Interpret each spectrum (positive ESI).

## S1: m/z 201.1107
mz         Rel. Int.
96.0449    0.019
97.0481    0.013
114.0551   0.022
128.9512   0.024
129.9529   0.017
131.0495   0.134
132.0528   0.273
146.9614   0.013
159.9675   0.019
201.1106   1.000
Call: No formula scored well. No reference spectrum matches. Elutes at 15.8 min.

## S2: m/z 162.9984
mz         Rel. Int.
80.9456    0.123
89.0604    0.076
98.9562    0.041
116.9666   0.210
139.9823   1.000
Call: Reads as inorganic or metal-containing ion. Elutes at 15.9 min.

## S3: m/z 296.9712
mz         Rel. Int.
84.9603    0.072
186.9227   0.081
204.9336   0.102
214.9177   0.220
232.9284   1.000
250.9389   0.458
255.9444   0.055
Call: Reads as inorganic or metal-containing ion. Elutes at 15.9 min.

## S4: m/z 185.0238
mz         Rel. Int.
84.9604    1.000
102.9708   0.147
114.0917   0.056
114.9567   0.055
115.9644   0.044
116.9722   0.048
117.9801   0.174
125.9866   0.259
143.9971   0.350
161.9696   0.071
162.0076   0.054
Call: Reads as inorganic or metal-containing ion. Elutes at 15.9 min.

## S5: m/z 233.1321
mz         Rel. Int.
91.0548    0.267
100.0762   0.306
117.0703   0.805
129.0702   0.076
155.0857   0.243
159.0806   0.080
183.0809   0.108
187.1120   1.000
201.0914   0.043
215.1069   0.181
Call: Tentative composition C18H17+. The call may need more than this one scan. Elutes at 15.9 min.

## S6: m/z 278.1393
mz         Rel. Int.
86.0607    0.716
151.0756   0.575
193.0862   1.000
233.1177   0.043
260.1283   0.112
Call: C15H20NO4+; most likely C15H19NO4 as [M+H]+. No structure assigned. Elutes at 15.9 min.
Possible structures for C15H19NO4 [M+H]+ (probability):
COc1ccc(CCC(=O)N2CCCC2=O)cc1OC (in silico) (18%)
none of these (82%)
Peaks:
260.1283 = C15H18NO3+ loss of H2O
233.1177 = C14H17O3+ loss of CH3NO
193.0862 = C11H13O3+ loss of C4H7NO
151.0756 = C9H11O2+
86.0607 = C4H8NO+

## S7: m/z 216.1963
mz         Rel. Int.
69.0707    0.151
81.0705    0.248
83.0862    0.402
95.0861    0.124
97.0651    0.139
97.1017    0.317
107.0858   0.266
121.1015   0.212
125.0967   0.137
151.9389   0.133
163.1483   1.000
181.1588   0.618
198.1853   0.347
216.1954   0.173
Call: C12H26NO2+; most likely C12H25NO2 as [M+H]+. No structure assigned. Elutes at 16.0 min.
Possible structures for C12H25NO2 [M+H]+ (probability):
12-hydroxydodecanamide, NC(=O)CCCCCCCCCCCO (16%)
12-Aminododecanoic acid, NCCCCCCCCCCCC(=O)O (4%)
none of these (80%)
Peaks:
216.1954 = precursor
198.1853 = C12H24NO+ loss of H2O
181.1588 = C12H21O+ loss of H2O + NH3
163.1483 = C12H19+ loss of 2 H2O + NH3
121.1015 = C9H13+ loss of C3H13NO2
107.0858 = C8H11+
97.1017 = C7H13+
97.0651 = C6H9O+
95.0861 = C7H11+
83.0862 = C6H11+
81.0705 = C6H9+
69.0707 = C5H9+

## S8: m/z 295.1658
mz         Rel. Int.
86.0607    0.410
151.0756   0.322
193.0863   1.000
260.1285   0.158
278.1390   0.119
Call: C15H23N2O4+; most likely C15H19NO4 as [M+NH4]+. No structure assigned. Elutes at 16.0 min.
Possible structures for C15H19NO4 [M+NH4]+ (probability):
COc1ccc(CCC(=O)N2CCCC2=O)cc1OC (in silico) (18%)
none of these (82%)
Peaks:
278.1390 = C15H20NO4+ loss of NH3
260.1285 = C15H18NO3+ loss of H2O + NH3
193.0863 = C11H13O3+
151.0756 = C9H11O2+
86.0607 = C4H8NO+

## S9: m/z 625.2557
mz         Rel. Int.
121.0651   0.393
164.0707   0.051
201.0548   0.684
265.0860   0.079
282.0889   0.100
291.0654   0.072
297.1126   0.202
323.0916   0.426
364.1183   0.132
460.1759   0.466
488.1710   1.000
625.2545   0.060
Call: [M+H]+ of C36H36N2O8; a weak lead is Cannabisin D, COc1cc(C2c3cc(O)c(OC)cc3C=C(C(=O)NCCc3ccc(O)cc3)C2C(=O)NCCc2ccc(O)cc2)ccc1O or something close to it. Elutes at 16.0 min.
Possible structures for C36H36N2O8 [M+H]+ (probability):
Cannabisin D, COc1cc(C2c3cc(O)c(OC)cc3C=C(C(=O)NCCc3ccc(O)cc3)C2C(=O)NCCc2ccc(O)cc2)ccc1O (32%)
COc1cc(C2c3cc(O)c(OC)cc3C(=CC(=O)NCCc3ccc(O)cc3)C2C(=O)NCCc2ccc(O)cc2)ccc1O (8%)
Grossamide or its isomer, COc1cc(C2Oc3c(OC)cc(C=CC(=O)NCCc4ccc(O)cc4)cc3C2C(=O)NCCc2ccc(O)cc2)ccc1O (6%)
Heliotropamide, COc1cc(C=C2C(=O)N(CCc3ccc(O)cc3)C(c3ccc(O)c(OC)c3)C2C(=O)NCCc2ccc(O)cc2)ccc1O (3%)
COc1cc(C=C(C(=O)NCCc2ccc(O)cc2)C(=Cc2ccc(O)c(OC)c2)C(=O)NCCc2ccc(O)cc2)ccc1O (3%)
none of these (48%)
Peaks:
625.2545 = precursor
488.1710 = C28H26NO7+
460.1759 = C27H26NO6+
364.1183 = C21H18NO5+
323.0916 = C19H15O5+
297.1126 = C18H17O4+
291.0654 = C18H11O4+
282.0889 = C17H14O4+•
265.0860 = C17H13O3+
201.0548 = C12H9O3+
164.0707 = C9H10NO2+
121.0651 = C8H9O+

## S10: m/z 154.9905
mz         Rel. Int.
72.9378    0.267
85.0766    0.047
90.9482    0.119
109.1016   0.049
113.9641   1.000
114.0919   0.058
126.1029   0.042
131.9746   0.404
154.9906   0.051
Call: Reads as inorganic or metal-containing ion. Elutes at 16.0 min.

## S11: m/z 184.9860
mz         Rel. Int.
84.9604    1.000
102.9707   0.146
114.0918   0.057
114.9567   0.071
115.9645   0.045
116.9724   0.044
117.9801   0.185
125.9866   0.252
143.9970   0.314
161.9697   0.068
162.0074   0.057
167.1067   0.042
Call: Reads as inorganic or metal-containing ion. Elutes at 16.1 min.

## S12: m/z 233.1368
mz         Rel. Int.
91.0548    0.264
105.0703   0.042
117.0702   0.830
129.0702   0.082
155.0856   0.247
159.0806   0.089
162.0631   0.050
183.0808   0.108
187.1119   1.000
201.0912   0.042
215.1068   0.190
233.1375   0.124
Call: The ion at 117.0702 would be the monomer if this is a proton-bound dimer. Fragments with one fitting formula: 129.0702 C10H9+, 117.0702 C9H9+, 91.0548 C7H7+. Commonly read as 91.0548 (benzyl or tropylium), though other structures fit. No formula scored well. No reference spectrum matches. Elutes at 16.2 min.

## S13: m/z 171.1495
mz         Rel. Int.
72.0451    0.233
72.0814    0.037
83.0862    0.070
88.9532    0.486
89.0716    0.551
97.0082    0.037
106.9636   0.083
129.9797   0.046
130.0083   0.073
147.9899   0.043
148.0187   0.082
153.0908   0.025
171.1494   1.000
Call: [M+H]+ of C9H18N2O; best candidate, uncertain: 3-Cyclohexyl-1,1-dimethylurea, CN(C)C(=O)NC1CCCCC1. Elutes at 16.2 min.
Possible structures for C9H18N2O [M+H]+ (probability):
3-Cyclohexyl-1,1-dimethylurea, CN(C)C(=O)NC1CCCCC1 (52%)
none of these (48%)
Peaks:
171.1494 = precursor
89.0716 = C3H9N2O+ loss of C6H10
83.0862 = C6H11+ loss of C3H8N2O
72.0814 = C4H10N+ loss of C5H9NO
72.0451 = C3H6NO+ loss of C6H13N

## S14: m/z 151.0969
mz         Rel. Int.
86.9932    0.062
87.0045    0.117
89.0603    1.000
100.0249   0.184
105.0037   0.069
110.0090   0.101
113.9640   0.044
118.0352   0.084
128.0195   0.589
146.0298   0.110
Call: Likely Triethylene glycol, OCCOCCOCCO (C6H14O4, [M+H]+). Much of the strong signal is not assigned to this ion. Elutes at 16.3 min.

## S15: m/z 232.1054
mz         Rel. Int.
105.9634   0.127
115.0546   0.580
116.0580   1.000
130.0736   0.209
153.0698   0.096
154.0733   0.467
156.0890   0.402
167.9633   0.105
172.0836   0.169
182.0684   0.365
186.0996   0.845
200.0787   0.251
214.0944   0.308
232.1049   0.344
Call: Composition C14H15O3+; not identified further. What was isolated is the M+1 isotope of that ion. Elutes at 16.3 min.

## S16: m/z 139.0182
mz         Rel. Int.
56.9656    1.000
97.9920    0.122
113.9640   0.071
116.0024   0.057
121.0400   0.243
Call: Reads as calcium adduct ion (CaC4H7N2O+). Elutes at 16.3 min.

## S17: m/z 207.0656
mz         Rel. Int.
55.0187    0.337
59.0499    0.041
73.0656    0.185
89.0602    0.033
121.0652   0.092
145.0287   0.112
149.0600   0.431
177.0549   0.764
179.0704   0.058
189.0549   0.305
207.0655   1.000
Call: C11H11O4+; most likely C11H10O4 as [M+H]+. No structure assigned. Elutes at 16.3 min.
Possible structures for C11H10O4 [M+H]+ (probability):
3-Methoxy-4,5-methylenedioxycinnamaldehyde, COc1cc(C=CC=O)cc2c1OCO2 (27%)
4-hydroxy-3-methoxy-5-(3-oxoprop-1-enyl)benzaldehyde, COc1cc(C=O)cc(C=CC=O)c1O (7%)
none of these (66%)
Peaks:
207.0655 = precursor
189.0549 = C11H9O3+ loss of H2O
179.0704 = C10H11O3+ loss of CO
177.0549 = C10H9O3+ loss of CH2O
149.0600 = C9H9O2+ loss of C2H2O2
145.0287 = C9H5O2+ loss of C2H6O2
121.0652 = C8H9O+ loss of C3H2O3
59.0499 = C3H7O+
55.0187 = C3H3O+

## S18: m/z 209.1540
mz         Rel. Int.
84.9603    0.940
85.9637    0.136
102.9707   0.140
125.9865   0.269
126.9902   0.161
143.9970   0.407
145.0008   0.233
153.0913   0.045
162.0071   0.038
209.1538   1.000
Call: Tentative composition C13H21O2+. The call may need more than this one scan. Much of the strong signal is not assigned to this ion. Elutes at 16.3 min.

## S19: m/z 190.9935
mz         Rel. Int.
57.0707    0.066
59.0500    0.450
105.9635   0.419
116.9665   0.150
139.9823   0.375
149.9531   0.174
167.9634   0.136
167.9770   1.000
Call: Reads as inorganic or metal-containing ion. Elutes at 16.4 min.

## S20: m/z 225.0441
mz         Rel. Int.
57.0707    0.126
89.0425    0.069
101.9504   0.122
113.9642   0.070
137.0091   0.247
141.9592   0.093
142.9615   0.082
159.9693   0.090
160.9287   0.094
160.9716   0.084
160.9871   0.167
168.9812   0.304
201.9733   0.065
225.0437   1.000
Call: Reads as inorganic or metal-containing ion. Elutes at 16.4 min.

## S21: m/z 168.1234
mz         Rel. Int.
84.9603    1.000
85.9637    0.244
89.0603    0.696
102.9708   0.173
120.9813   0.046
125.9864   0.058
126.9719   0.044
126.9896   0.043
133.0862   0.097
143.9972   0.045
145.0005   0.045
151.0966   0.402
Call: C6H18NO4+; most likely C6H14O4 as [M+NH4]+. No structure assigned. Much of the strong signal is not assigned to this ion. Elutes at 16.4 min.

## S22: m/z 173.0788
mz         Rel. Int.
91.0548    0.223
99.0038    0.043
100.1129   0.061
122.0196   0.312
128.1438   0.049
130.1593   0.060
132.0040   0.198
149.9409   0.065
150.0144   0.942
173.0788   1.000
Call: Composition C6H14NaO4+; not identified further. This ion alone may not settle the call. Much of the strong signal is not assigned to this ion. Elutes at 16.4 min.

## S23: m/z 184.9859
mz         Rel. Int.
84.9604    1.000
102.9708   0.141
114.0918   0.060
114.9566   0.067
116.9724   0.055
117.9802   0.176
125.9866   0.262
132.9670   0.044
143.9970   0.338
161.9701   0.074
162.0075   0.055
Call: Reads as inorganic or metal-containing ion. Elutes at 16.5 min.

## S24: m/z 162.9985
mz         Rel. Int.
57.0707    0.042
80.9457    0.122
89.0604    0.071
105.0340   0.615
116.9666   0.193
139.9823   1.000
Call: Reads as inorganic or metal-containing ion. Elutes at 16.6 min.

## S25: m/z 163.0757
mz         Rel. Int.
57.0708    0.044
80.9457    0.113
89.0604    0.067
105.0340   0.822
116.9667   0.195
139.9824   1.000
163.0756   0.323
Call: Composition C10H11O2+; not identified further. This scan alone may not settle the call. Much of the strong signal is not assigned to this ion. Elutes at 16.6 min.

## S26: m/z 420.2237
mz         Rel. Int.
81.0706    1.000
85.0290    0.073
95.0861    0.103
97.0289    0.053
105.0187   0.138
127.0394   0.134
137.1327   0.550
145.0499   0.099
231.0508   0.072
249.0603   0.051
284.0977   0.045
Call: [M+NH4]+ of C19H30O9; a weak lead is C=CC(C)(CCC=C(C)C)OC1OC(COC(=O)CC(=O)O)C(O)C(O)C1O or something close to it. Elutes at 16.6 min.
Possible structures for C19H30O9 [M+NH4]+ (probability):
C=CC(C)(CCC=C(C)C)OC1OC(COC(=O)CC(=O)O)C(O)C(O)C1O (32%)
CC(C)=CCCC(C)=CCOC1OC(COC(=O)CC(=O)O)C(O)C(O)C1O (32%)
none of these (36%)
Peaks:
284.0977 = C9H18NO9+
249.0603 = C9H13O8+
231.0508 = C9H11O7+
145.0499 = C6H9O4+
137.1327 = C10H17+
127.0394 = C6H7O3+
105.0187 = C3H5O4+
97.0289 = C5H5O2+
95.0861 = C7H11+
85.0290 = C4H5O2+
81.0706 = C6H9+

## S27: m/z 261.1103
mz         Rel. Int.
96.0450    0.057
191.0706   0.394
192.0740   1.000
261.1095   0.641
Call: Composition C13H18NaO4+; not identified further. This ion alone may not settle the call. Elutes at 16.6 min.

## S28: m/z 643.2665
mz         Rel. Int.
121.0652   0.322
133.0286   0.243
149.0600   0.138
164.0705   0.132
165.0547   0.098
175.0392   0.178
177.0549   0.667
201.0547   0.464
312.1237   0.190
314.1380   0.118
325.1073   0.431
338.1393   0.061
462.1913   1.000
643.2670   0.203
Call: [M+H]+ of C36H38N2O9; best candidate, uncertain: Cannabisin E, COc1cc(C(O)C(Oc2ccc(C=CC(=O)NCCc3ccc(O)cc3)cc2OC)C(=O)NCCc2ccc(O)cc2)ccc1O. Elutes at 16.7 min.
Possible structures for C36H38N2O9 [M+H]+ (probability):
Cannabisin E, COc1cc(C(O)C(Oc2ccc(C=CC(=O)NCCc3ccc(O)cc3)cc2OC)C(=O)NCCc2ccc(O)cc2)ccc1O (60%)
COc1cc(C=CC(=O)NCCc2ccc(O)cc2)cc(OC(C(=O)NCCc2ccc(O)cc2)C(O)c2ccc(O)c(OC)c2)c1 (11%)
none of these (29%)
Peaks:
643.2670 = precursor
462.1913 = C27H28NO6+
338.1393 = C20H20NO4+
325.1073 = C19H17O5+
312.1237 = C18H18NO4+
201.0547 = C12H9O3+
177.0549 = C10H9O3+
175.0392 = C10H7O3+
165.0547 = C9H9O3+
164.0705 = C9H10NO2+
149.0600 = C9H9O2+
133.0286 = C8H5O2+
121.0652 = C8H9O+

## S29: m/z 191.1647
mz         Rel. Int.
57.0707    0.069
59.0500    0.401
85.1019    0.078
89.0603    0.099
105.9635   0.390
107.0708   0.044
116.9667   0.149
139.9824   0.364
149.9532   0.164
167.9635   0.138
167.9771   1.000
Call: C10H23O3+; most likely C10H22O3 as [M+H]+. No structure assigned. Much of the strong signal is not assigned to this ion. Elutes at 16.7 min.

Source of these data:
Organism or sample type: Piper sarmentosum
MS platform: Q Exactive
Run details: material: stem
Data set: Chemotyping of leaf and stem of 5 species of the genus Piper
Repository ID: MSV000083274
